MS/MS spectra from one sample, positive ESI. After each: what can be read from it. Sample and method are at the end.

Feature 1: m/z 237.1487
111.0441|999 C6H7O2+
149.0235|377
177.0733|291
159.1170|286 C12H15+ (C2H6O3 lost)
121.1012|265 C9H13+
119.0856|240 C9H11+
219.1383|230 C14H19O2+ (H2O lost)
237.1493|229 C14H21O3+ (precursor)
177.1274|214 C12H17O+ (C2H4O2 lost)
191.0893|198
83.0493|192 C5H7O+
107.0856|135 C8H11+
133.1012|129 C10H13+
191.1433|126 C13H19O+ (CH2O2 lost)
205.1223|121 C13H17O2+ (CH4O lost)
193.0497|121
93.0699|117 C7H9+
135.1168|116 C10H15+
177.0908|115 C11H13O2+ (C3H8O lost)
163.0576|113
81.0701|107 C6H9+
95.0857|103 C7H11+
145.1012|98 C11H13+ (C3H8O3 lost)
109.1013|97 C8H13+
109.0648|95 C7H9O+
149.0963|93 C10H13O+ (C4H8O2 lost)
173.1324|91 C13H17+ (CH2O2 + H2O lost)
131.0857|90 C10H11+
Likely formula C14H20O3 ([M+H]+, ion C14H21O3+). Estimated probability 0.85. Retention time: 8.8 min.

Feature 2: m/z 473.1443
473.1447|999 C24H25O10+ (precursor)
149.0235|891 C8H5O3+
429.1184|587 C22H21O9+ (C2H4O lost)
385.0922|524 C20H17O8+ (C4H8O2 lost)
193.0497|392 C10H9O4+
341.0659|368 C18H13O7+
359.0766|188 C18H15O8+
175.0392|107 C10H7O3+
Tentatively O=C1OCCOCCOC(=O)c2cccc(c2)C(=O)OCCOCCOC(=O)c2cccc1c2 or a related isomer (C24H24O10, [M+H]+). Likely class: Carboxylic acids and derivatives. Estimated probability 0.52. Retention time: 8.8 min.
Structure candidates for C24H24O10 [M+H]+, most likely first: O=C1OCCOCCOC(=O)c2ccc(cc2)C(=O)OCCOCCOC(=O)c2ccc1cc2 (30%) | O=C1OCCOCCOC(=O)c2cccc(c2)C(=O)OCCOCCOC(=O)c2cccc1c2 (10%) | O=C1OCCOCCOC(=O)c2ccccc2C(=O)OCCOCCOC(=O)c2ccccc21 (5%) | none of these (55%)

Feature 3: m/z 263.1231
263.1232|999 C13H24ClOS+ (precursor)
95.0856|965 C7H11+
177.1639|825 C13H21+ (H3ClOS lost)
81.0701|728 C6H9+
227.1465|665 C13H23OS+ (HCl lost)
121.1012|632 C9H13+
107.0856|464 C8H11+
117.0369|410 C5H9OS+
109.1013|363 C8H13+
93.0700|321 C7H9+
137.1325|309 C10H17+
77.0058|299 C2H5OS+
135.1169|291 C10H15+
143.0623|225 C8H12Cl+
103.0213|197 C4H7OS+
119.0526|152 C5H11OS+
79.0544|150 C6H7+
157.0779|145 C9H14Cl+
123.1168|145 C9H15+
83.0857|110 C6H11+
129.0466|108 C7H10Cl+
97.1012|77 C7H13+
115.0310|73 C6H8Cl+
119.0856|70 C9H11+
133.1013|61 C10H13+
151.1483|59 C11H19+
149.1326|59 C11H17+
175.1482|56 C13H19+ (H5ClOS lost)
Best ion formula, uncertain: C13H24ClOS+. Estimated probability 0.53. Retention time: 8.9 min.

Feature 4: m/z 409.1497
155.0704|999 C8H11O3+
193.0497|908 C10H9O4+
409.1491|696 C20H25O9+ (precursor)
237.0759|549 C12H13O5+
281.1021|480 C14H17O6+
149.0235|313 C8H5O3+
187.0966|147 C9H15O4+
111.0441|146 C6H7O2+
188.1000|135
83.0493|124 C5H7O+
365.1236|81 C18H21O8+ (C2H4O lost)
127.0753|77 C7H11O2+
129.0546|45 C6H9O3+
113.0598|43 C6H9O2+
Tentatively O=C1CCCCC(=O)OCCOC(=O)c2ccccc2C(=O)OCCOCCO1 or a related isomer (C20H24O9, [M+H]+). Estimated probability 0.51. Retention time: 8.9 min.
Structure candidates for C20H24O9 [M+H]+, most likely first: O=C1CCCCC(=O)OCCOC(=O)c2ccccc2C(=O)OCCOCCO1 (6%) | O=C1CCCCC(=O)OCCOC(=O)c2cccc(c2)C(=O)OCCOCCO1 (6%) | none of these (88%)

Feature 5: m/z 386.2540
207.1018|999 C12H15O3+
177.1275|536 C12H17O+ (piece *Cc1cc(C)c(O)c(C(C)(C)C)c1)
87.0442|396 C4H7O2+
121.0649|352 C8H9O+
263.1645|187
313.1649|123 C16H25O6+ (piece *c1cc(CCC(=O)OCCOCCOCCO)cc(C)c1O)
163.0755|111 C10H11O2+
217.1071|106 C10H17O5+
135.0805|104 C9H11O+
173.0812|46 C8H13O4+
[M+NH4]+ of C20H32O6, probably Cc1cc(CCC(=O)OCCOCCOCCO)cc(C(C)(C)C)c1O. Estimated probability 0.80. Retention time: 8.9 min.
Structure candidates for C20H32O6 [M+NH4]+, most likely first: Cc1cc(CCC(=O)OCCOCCOCCO)cc(C(C)(C)C)c1O (80%) | none of these (20%)

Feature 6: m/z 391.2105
391.2105|999 C22H31O6+ (precursor)
149.0235|447 C8H5O3+
187.0966|102 C9H15O4+
155.0707|56 C8H11O3+
111.0441|44 C6H7O2+
107.0856|39 C8H11+
167.0340|36 C8H7O4+
373.2020|35 C22H29O5+ (H2O lost)
115.0755|31 C6H11O2+
133.1012|30 C10H13+
173.0965|30 C12H13O+
93.0700|29 C7H9+
83.0493|29 C5H7O+
119.0857|28 C9H11+
171.1168|28 C13H15+
173.0809|27 C8H13O4+
105.0700|27 C8H9+
123.0806|26 C8H11O+
81.0700|25 C6H9+
313.1809|24 C20H25O3+ (C2H6O3 lost)
109.0649|24 C7H9O+
121.1013|23 C9H13+
161.0964|23 C11H13O+
355.1915|23 C22H27O4+ (2 H2O lost)
145.1014|23 C11H13+
135.0805|23 C9H11O+
295.1695|23 C20H23O2+ (C2H8O4 lost)
95.0857|22 C7H11+
Likely formula C22H30O6 ([M+H]+, ion C22H31O6+). Estimated probability 0.86. Retention time: 8.9 min.

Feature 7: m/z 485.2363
485.2366|999 C22H38NaO10+ (precursor)
101.0598|677 C5H9O2+
102.0631|172
133.1013|29 C10H13+
Likely formula C22H38O10 ([M+Na]+, ion C22H38NaO10+). A better scan would help confirm this. Estimated probability 0.72. Retention time: 8.9 min.

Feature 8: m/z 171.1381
171.1380|999 C10H19O2+ (precursor)
100.1122|414
87.0442|324 C4H7O2+ (C6H12 lost)
83.0857|229 C6H11+ (C4H8O2 lost)
142.1467|124
109.1013|118 C8H13+ (C2H6O2 lost)
88.9528|70
89.0710|66
111.0805|55 C7H11O+ (C3H8O lost)
93.0701|54 C7H9+ (C3H10O2 lost)
143.0860|47
156.0938|45
97.0650|41 C6H9O+ (C4H10O lost)
107.0855|40 C8H11+ (C2H8O2 lost)
113.1074|39
81.0700|38 C6H9+ (C4H10O2 lost)
85.1012|36 C6H13+ (C4H6O2 lost)
125.1329|34 C9H17+ (CH2O2 lost)
95.0855|33 C7H11+ (C3H8O2 lost)
79.0546|27 C6H7+ (C4H12O2 lost)
111.0441|24
125.0961|24 C8H13O+ (C2H6O lost)
83.0494|21 C5H7O+ (C5H12O lost)
128.0621|20
101.0596|20 C5H9O2+ (C5H10 lost)
153.0909|20
139.1118|20 C9H15O+ (CH4O lost)
129.0700|19
Likely formula C10H18O2 ([M+H]+, ion C10H19O2+). Estimated probability 0.95. Retention time: 9.0 min.

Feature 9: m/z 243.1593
229.1437|999 C12H21O4+ (CH2 lost)
147.1169|745 C11H15+ (C2H8O4 lost)
165.1275|345 C11H17O+ (C2H6O3 lost)
175.1118|190 C12H15O+ (CH8O3 lost)
81.0701|147 C6H9+
193.1224|139 C12H17O2+ (CH6O2 lost)
157.1013|138 C12H13+ (CH10O4 lost)
211.1329|129 C12H19O3+ (CH4O lost)
123.1169|125 C9H15+
105.0700|121 C8H9+
119.0856|117 C9H11+
121.1012|88 C9H13+
91.0543|77 C7H7+
133.1013|57 C10H13+
107.0856|51 C8H11+
243.1592|45 C13H23O4+ (precursor)
97.0649|42 C6H9O+
A weak lead: FA 12:2;O2 methyl ester, C13H22O4, [M+H]+. Estimated probability 0.55. Retention time: 9.0 min.

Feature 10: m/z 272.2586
272.2602|999 C16H34NO2+ (precursor)
104.0707|212 C4H10NO2+
85.1014|12 C6H13+
Likely formula C16H33NO2 ([M+H]+, ion C16H34NO2+). A better scan would help confirm this. Estimated probability 0.86. Retention time: 9.1 min.
Structure candidates, most likely first: 2-(Dodecyldimethylammonio)acetate, CCCCCCCCCCCC[N+](C)(C)CC(=O)[O-] as [M+H]+ (27%) | Dodecyl methacrylate, C=C(C)C(=O)OCCCCCCCCCCCC as [M+NH4]+ (3%) | none of these (70%)

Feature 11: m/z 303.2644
226.1803|999 C13H24NO2+ (C3H11NO lost)
258.2065|153 C14H28NO3+ (C2H7N lost)
199.1118|131
259.1906|112
180.1748|106
121.1012|105 C9H13+
257.1534|86
285.1488|84
225.1277|80
163.1483|79 C12H19+
81.0701|74 C6H9+
243.1385|73
285.1847|70
107.0856|65 C8H11+
95.0857|63 C7H11+
173.1323|63
203.1432|59
197.1324|59
221.1533|55
208.1697|49 C13H22NO+ (C3H13NO2 lost)
109.1013|48 C8H13+
115.0390|46 C5H7O3+
93.0699|44 C7H9+
181.1589|44
239.1436|43
157.1013|43 C12H13+
139.1118|42 C9H15O+
145.1015|41 C11H13+
Best ion formula, uncertain: C16H35N2O3+. Estimated probability 0.60. Retention time: 9.2 min.

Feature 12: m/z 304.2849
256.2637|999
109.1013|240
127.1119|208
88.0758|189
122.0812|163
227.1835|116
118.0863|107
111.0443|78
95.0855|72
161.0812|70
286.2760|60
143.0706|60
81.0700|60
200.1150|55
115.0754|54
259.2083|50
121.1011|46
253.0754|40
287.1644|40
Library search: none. Ranked ion formulas (unconfirmed): C17H38NO3+ (score 0.88, explains 74%). Under C17H38NO3+: assigned ions: 256.2637 C16H34NO+, 127.1119 C8H15O+, 122.0812 C4H12NO3+, 121.1011 C9H13+, 118.0863 C5H12NO2+, 115.0754 C6H11O2+, 109.1013 C8H13+, 95.0855 C7H11+, 88.0758 C4H10NO+, 81.0700 C6H9+. Retention time: 9.2 min.

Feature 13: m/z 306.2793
306.2793|999 C20H36NO+ (precursor)
85.1014|184 C6H13+
180.1384|147 C11H18NO+
135.0806|64 C9H11O+
261.2216|52 C18H29O+ (C2H7N lost)
129.0911|41
161.0811|32
143.0704|28
121.1012|18 C9H13+
111.0442|18
177.1273|16 C12H17O+
235.1700|13
149.0964|13 C10H13O+
101.0599|12
115.0754|12
127.1483|11 C9H19+
95.0857|11 C7H11+
153.0910|11
289.1817|11
83.0858|11 C6H11+
81.0702|10 C6H9+
107.0857|10 C8H11+
163.1120|10 C11H15O+
243.1395|8
169.1226|8
271.1694|8
133.1015|8 C10H13+
109.1014|7 C8H13+
Likely formula C20H35NO ([M+H]+, ion C20H36NO+). Estimated probability 0.76. Retention time: 9.2 min.

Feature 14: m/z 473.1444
473.1447|999 C24H25O10+ (precursor)
149.0235|922 C8H5O3+
193.0497|832 C10H9O4+
429.1183|500 C22H21O9+ (C2H4O lost)
281.1022|365 C14H17O6+
385.0920|336 C20H17O8+ (C4H8O2 lost)
341.0658|175 C18H13O7+
237.0759|150 C12H13O5+
175.0391|77 C10H7O3+
359.0762|62 C18H15O8+
297.0399|55 C16H9O6+
Tentatively O=C1OCCOCCOC(=O)c2cccc(c2)C(=O)OCCOCCOC(=O)c2cccc1c2 or a related isomer (C24H24O10, [M+H]+). Likely class: Carboxylic acids and derivatives. Estimated probability 0.52. Retention time: 9.3 min.
Structure candidates for C24H24O10 [M+H]+, most likely first: O=C1OCCOCCOC(=O)c2ccc(cc2)C(=O)OCCOCCOC(=O)c2ccc1cc2 (30%) | O=C1OCCOCCOC(=O)c2cccc(c2)C(=O)OCCOCCOC(=O)c2cccc1c2 (10%) | O=C1OCCOCCOC(=O)c2ccccc2C(=O)OCCOCCOC(=O)c2ccccc21 (5%) | none of these (55%)

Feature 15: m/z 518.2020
473.1445|999 C24H25O10+ (C2H7N lost)
281.1021|650 C14H17O6+
193.0497|547 C10H9O4+
149.0235|462 C8H5O3+
133.1011|291 C10H13+
237.0755|235 C12H13O5+
81.0701|235 C6H9+
109.1013|204 C8H13+
119.0858|204 C9H11+
107.0855|203 C8H11+
121.1014|187 C9H13+
89.0597|186 C4H9O2+
145.1016|185 C11H13+
111.0444|179 C6H7O2+
95.0857|167 C7H11+
105.0701|163 C8H9+
109.0650|163 C7H9O+
149.0961|162 C10H13O+
159.1167|156 C12H15+
135.0804|156 C9H11O+
99.0440|156 C5H7O2+
95.0491|153 C6H7O+
157.1013|151 C12H13+
93.0700|146 C7H9+
139.0754|141 C8H11O2+
91.0542|133 C7H7+
187.0965|132 C9H15O4+
137.0961|130 C9H13O+
Best ion formula, uncertain: C26H32NO10+. Estimated probability 0.63. Retention time: 9.3 min.

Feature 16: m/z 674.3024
155.0704|999 C8H11O3+
187.0966|955 C9H15O4+
281.1022|651 C14H17O6+
193.0497|560 C10H9O4+
423.1654|458 C21H27O9+
409.1496|435 C20H25O9+
111.0441|371 C6H7O2+
237.0759|369 C12H13O5+
217.1072|273 C10H17O5+
453.1761|197 C22H29O10+
173.0811|170 C8H13O4+
207.0654|156 C11H11O4+
115.0755|150 C6H11O2+
143.0704|149 C7H11O3+
129.0547|147 C6H9O3+
161.0810|138 C7H13O4+
149.0235|128 C8H5O3+
83.0493|121 C5H7O+
625.2491|112 C30H41O14+ (CH7NO lost)
163.0391|76 C9H7O3+
261.1336|71 C12H21O6+
595.2389|65 C29H39O13+ (C2H9NO2 lost)
379.1395|63 C19H23O8+
365.1231|56 C18H21O8+
127.0754|51 C7H11O2+
249.1335|49 C11H21O6+
497.2021|45 C24H33O11+
403.1957|42 C19H31O9+
Best ion formula, uncertain: C31H48NO15+. Estimated probability 0.52. Retention time: 9.3 min.

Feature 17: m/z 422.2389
187.0966|999 C9H15O4+
201.1122|868 C10H17O4+
111.0441|524 C6H7O2+
155.0704|489 C8H11O3+
157.0862|274 C8H13O3+
129.0547|222 C6H9O3+
161.0810|155 C7H13O4+
143.0704|145 C7H11O3+
129.0910|141 C7H13O2+
115.0755|130 C6H11O2+
83.0493|120 C5H7O+
217.1071|118 C10H17O5+
175.0967|106 C8H15O4+
101.0598|102 C5H9O2+
249.1334|82 C11H21O6+
263.1494|57 C12H23O6+
Best ion formula, uncertain: C19H36NO9+. This ion alone may not settle the call. Estimated probability 0.50. Retention time: 9.3 min.

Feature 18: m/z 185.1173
97.1012|999 C7H13+ (C3H4O3 lost)
125.0961|543 C8H13O+ (C2H4O2 lost)
83.0857|358 C6H11+
107.0855|356 C8H11+ (C2H6O3 lost)
79.0545|246 C6H7+
81.0701|145 C6H9+
93.0699|105 C7H9+ (C3H8O3 lost)
135.0804|96 C9H11O+ (CH6O2 lost)
83.0493|41 C5H7O+
[M+H-H2O]+ of C10H18O4; best candidate, uncertain: COC(=O)CCCCCCCC(=O)O. Estimated probability 0.60. Retention time: 9.4 min.
Structure candidates for C10H18O4 [M+H-H2O]+, most likely first: COC(=O)CCCCCCCC(=O)O (60%) | Sebacic acid, O=C(O)CCCCCCCCC(=O)O (6%) | none of these (34%)

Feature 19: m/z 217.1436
125.0961|999 C8H13O+ (C3H8O3 lost)
97.1012|705 C7H13+
203.1277|507 C10H19O4+ (CH2 lost)
107.0855|310 C8H11+
135.0804|255 C9H11O+ (C2H10O3 lost)
153.0910|204 C9H13O2+ (C2H8O2 lost)
83.0857|166 C6H11+
157.1223|87 C9H17O2+ (piece *CCCCCCCC(=O)OC)
155.0702|86 C8H11O3+ (C3H10O lost)
79.0544|85 C6H7+
185.1172|78 C10H17O3+ (CH4O lost)
93.0699|72 C7H9+
173.0809|71 C8H13O4+ (C3H8 lost)
111.0440|55 C6H7O2+
81.0700|52 C6H9+
[M+H]+ of C11H20O4, probably Dimethyl azelate, COC(=O)CCCCCCCC(=O)OC. Estimated probability 0.71. Retention time: 9.4 min.
Structure candidates for C11H20O4 [M+H]+, most likely first: Dimethyl azelate, COC(=O)CCCCCCCC(=O)OC (71%) | 10-Methoxy-10-oxodecanoic acid, COC(=O)CCCCCCCCC(=O)O (4%) | none of these (25%)

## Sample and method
Source given for the study: environmental samples
Mass spectrometer: Q Exactive
Study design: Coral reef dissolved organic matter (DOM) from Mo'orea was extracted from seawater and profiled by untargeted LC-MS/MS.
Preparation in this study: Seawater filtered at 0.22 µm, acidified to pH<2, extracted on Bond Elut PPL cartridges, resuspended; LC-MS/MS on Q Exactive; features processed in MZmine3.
Method: Q Exactive LC-MS/MS, PPL extract
Setting: coral reef, Mo'orea
Material: seawater DOM (PPL extract)
Dataset: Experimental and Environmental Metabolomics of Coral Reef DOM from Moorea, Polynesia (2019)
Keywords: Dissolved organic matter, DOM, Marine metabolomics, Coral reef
